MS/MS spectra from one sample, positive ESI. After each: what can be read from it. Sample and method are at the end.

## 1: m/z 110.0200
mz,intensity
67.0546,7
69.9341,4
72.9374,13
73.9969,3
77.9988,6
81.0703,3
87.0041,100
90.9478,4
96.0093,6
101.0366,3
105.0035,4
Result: Reads as magnesium adduct ion (MgC2H4N3O+). A better scan would help confirm this. tR 111 s.

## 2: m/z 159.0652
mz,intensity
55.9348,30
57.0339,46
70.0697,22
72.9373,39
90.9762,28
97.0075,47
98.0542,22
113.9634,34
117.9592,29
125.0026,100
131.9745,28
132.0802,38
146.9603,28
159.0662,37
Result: Best ion formula, uncertain: C7H11O4+. A better scan would help confirm this. Some main peaks are unassigned, so the spectrum may be mixed. tR 113 s.

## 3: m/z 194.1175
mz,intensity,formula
58.0655,21,C3H8N+ loss of C8H8O2
96.9962,1,
107.0494,3,C7H7O+ loss of C4H9NO
135.0438,66,C8H7O2+ loss of C3H9N
136.0474,5,
190.8807,1,
194.1173,100,C11H16NO2+ (precursor)
Result: Tentatively (4-carboxyphenyl)methyl-trimethylazanium, C[N+](C)(C)Cc1ccc(C(=O)O)cc1 (C11H16NO2, [M]+). tR 118 s.
Structure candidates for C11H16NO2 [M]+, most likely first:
- (4-carboxyphenyl)methyl-trimethylazanium, C[N+](C)(C)Cc1ccc(C(=O)O)cc1 57%
- (3-carboxyphenyl)methyl-trimethylazanium, C[N+](C)(C)Cc1cccc(C(=O)O)c1 6%
- other 37%

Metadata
Organism or sample type: Rattus
Mass spectrometer: Q Exactive
Preparation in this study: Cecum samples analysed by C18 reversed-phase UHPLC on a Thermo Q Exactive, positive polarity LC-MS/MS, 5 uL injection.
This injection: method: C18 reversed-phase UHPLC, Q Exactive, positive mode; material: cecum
Dataset: SEED - Rat Cecum
